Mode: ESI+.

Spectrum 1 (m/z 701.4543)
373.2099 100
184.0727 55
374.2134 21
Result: A weak lead: PC 27:1;O, C35H68NO9P, [M+Na]+. What was isolated is the M+1 isotope of that ion. Estimated probability 0.55. RT 7.1 min.

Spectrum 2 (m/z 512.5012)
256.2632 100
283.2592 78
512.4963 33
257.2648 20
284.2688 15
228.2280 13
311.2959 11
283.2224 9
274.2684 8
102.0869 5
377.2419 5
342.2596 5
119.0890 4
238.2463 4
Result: Ion formula C32H66NO3+; adduct and structure open. A better scan would help confirm this. Estimated probability 0.96. RT 7.5 min.
Assigned peaks: 256.2632 C16H34NO+ | 311.2959 C20H39O2+

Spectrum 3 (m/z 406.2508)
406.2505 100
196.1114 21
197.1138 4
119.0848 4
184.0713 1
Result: [M+H]+ of C30H31N, probably diAMS, CC(C)(c1ccccc1)c1ccc(Nc2ccc(C(C)(C)c3ccccc3)cc2)cc1. Likely class: Benzene and substituted derivatives. Estimated probability 0.82. RT 7.7 min.
Possible structures for C30H31N [M+H]+ (probability): diAMS, CC(C)(c1ccccc1)c1ccc(Nc2ccc(C(C)(C)c3ccccc3)cc2)cc1: 0.82 | something else: 0.18
Assigned peaks: 119.0848 C9H11+ from *C(C)(C)c1ccccc1 | 196.1114 C14H14N+ | 406.2505 precursor

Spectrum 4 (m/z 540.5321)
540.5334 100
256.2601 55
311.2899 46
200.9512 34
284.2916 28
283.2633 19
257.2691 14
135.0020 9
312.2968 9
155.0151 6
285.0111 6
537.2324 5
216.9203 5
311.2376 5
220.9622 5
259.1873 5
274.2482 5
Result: Ion formula probably C34H70NO3+. A better scan would help confirm this. Some main peaks are unassigned, so the spectrum may be mixed. RT 7.8 min.

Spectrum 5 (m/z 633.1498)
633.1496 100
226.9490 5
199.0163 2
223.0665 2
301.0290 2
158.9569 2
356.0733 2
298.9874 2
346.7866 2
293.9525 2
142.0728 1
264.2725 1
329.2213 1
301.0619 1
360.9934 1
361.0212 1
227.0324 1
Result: Reads as siloxane background ion. A better scan would help confirm this. Estimated probability 0.93. RT 8.1 min.

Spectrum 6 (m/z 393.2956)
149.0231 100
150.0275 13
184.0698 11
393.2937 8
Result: C22H42NaO4+; most likely C22H42O4 as [M+Na]+. No structure assigned. RT 8.2 min.

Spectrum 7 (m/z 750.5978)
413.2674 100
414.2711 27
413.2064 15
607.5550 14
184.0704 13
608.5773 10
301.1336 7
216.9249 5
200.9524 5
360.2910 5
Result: [M+NH4]+ of C41H81O8P; a weak lead is CCCCCCCCCCCCCCCCCC(=O)OCC(COP(=O)(O)OCC)OC(=O)CCCCCCCCCCCCCCCCC or something close to it. Estimated probability 0.59. RT 8.3 min.
Possible structures for C41H81O8P [M+NH4]+ (probability): CCCCCCCCCCCCCCCCCC(=O)OCC(COP(=O)(O)OCC)OC(=O)CCCCCCCCCCCCCCCCC: 0.24 | something else: 0.76
Assigned peaks: 360.2910 C23H38NO2+ | 413.2674 C19H42O7P+

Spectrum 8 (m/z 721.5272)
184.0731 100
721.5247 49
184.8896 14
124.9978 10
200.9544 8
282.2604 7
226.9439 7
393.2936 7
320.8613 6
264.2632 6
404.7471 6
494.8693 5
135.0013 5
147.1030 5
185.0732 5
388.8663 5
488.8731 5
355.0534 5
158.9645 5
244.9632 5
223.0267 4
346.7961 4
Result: C41H74N2O6P+; most likely C41H73N2O6P as [M+H]+. No structure assigned. Estimated probability 0.75. RT 8.4 min.
Assigned peaks: 124.9978 C4HN2O3+ | 184.0731 C5H15NO4P+ | 223.0267 C9H8N2O3P+ | 721.5247 precursor

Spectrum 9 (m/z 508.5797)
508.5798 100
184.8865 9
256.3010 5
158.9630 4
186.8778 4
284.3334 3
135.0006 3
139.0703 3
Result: Ion formula probably C35H74N+. RT 8.5 min.

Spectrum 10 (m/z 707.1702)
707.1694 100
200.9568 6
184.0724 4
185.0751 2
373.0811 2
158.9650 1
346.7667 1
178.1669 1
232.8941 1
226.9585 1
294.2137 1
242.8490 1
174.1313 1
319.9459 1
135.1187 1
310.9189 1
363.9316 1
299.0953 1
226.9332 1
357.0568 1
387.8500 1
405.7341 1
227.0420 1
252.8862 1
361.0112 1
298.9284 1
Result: Reads as siloxane background ion. A better scan would help confirm this. Estimated probability 0.93. RT 8.5 min.

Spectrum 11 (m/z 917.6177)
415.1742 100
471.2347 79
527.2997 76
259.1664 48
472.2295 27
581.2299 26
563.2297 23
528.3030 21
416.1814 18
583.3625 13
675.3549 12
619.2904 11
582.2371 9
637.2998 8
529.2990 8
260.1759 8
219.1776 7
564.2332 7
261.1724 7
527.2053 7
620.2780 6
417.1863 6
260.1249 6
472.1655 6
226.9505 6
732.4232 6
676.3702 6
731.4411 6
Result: [M+H]+ of C56H84O10, probably CC(C)(C)c1cc(CCC(=O)OCC(CO)(COC(=O)CCc2cc(C(C)(C)C)c(O)c(C(C)(C)C)c2)COC(=O)CCc2cc(C(C)(C)C)c(O)c(C(C)(C)C)c2)cc(C(C)(C)C)c1O. Estimated probability 0.71. RT 8.6 min.
Possible structures for C56H84O10 [M+H]+ (probability): CC(C)(C)c1cc(CCC(=O)OCC(CO)(COC(=O)CCc2cc(C(C)(C)C)c(O)c(C(C)(C)C)c2)COC(=O)CCc2cc(C(C)(C)C)c(O)c(C(C)(C)C)c2)cc(C(C)(C)C)c1O: 0.71 | something else: 0.29
Assigned peaks: 415.1742 C23H27O7+ | 416.1814 C23H28O7+• | 471.2347 C27H35O7+ | 472.2295 C23H36O10+• | 527.2997 C31H43O7+ | 529.2990 C27H45O10+ | 563.2297 C32H35O9+ | 583.3625 C35H51O7+ | 619.2904 C36H43O9+ | 637.2998 C36H45O10+ | 675.3549 C40H51O9+

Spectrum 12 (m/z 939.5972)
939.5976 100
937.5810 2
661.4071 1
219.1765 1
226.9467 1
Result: Ion formula probably C51H88O13P+. A better scan would help confirm this. RT 8.6 min.

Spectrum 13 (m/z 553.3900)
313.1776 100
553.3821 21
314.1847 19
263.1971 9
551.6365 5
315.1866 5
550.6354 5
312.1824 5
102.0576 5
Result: Ion formula C30H58NaO5S+; adduct and structure open. This ion alone may not settle the call. Some main peaks are unassigned, so the spectrum may be mixed. RT 8.8 min.

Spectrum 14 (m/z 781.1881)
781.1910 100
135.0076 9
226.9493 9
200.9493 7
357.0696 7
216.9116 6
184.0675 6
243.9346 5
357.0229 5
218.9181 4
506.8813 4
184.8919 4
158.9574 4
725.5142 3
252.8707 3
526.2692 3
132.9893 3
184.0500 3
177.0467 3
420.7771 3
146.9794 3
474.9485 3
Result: Reads as siloxane background ion. A better scan would help confirm this. Estimated probability 0.93. RT 8.9 min.

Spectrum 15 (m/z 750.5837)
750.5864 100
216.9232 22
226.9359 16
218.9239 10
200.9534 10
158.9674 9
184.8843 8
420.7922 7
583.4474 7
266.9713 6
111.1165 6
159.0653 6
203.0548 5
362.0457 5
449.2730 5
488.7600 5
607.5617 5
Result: Ion formula probably C44H80NO8+. A better scan would help confirm this. RT 9.1 min.

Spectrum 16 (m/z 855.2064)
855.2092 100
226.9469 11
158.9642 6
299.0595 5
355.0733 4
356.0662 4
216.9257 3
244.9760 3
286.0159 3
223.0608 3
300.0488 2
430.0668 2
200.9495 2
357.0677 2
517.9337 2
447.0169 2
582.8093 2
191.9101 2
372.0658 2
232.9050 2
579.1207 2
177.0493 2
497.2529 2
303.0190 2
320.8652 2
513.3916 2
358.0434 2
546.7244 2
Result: Ion formula probably C42H40NaO18+. A better scan would help confirm this. RT 9.3 min.

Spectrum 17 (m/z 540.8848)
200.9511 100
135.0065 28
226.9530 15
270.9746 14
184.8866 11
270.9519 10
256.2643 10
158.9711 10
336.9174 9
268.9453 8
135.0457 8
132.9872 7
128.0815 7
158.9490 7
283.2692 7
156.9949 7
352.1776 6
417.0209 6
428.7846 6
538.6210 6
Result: Reads as inorganic or metal-containing ion. A better scan would help confirm this. Estimated probability 0.70. RT 9.3 min.

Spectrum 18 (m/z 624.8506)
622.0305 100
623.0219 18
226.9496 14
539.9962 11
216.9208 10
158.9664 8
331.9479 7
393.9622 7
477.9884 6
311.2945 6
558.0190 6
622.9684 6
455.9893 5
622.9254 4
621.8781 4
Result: Reads as inorganic or metal-containing ion. A better scan would help confirm this. Estimated probability 0.70. RT 9.5 min.

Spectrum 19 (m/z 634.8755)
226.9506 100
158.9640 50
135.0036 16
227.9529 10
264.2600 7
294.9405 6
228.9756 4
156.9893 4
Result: Reads as inorganic or metal-containing ion. Estimated probability 0.80. RT 9.6 min.

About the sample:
Source given for the study: animalia
Mass spectrometer: maXis
Preparation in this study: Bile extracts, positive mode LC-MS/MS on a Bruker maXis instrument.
Method: positive mode LC-MS/MS, maXis
Material: bile
Project: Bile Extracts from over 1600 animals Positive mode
Keywords: Bile Acids, Animals, Bile Salts
Accession: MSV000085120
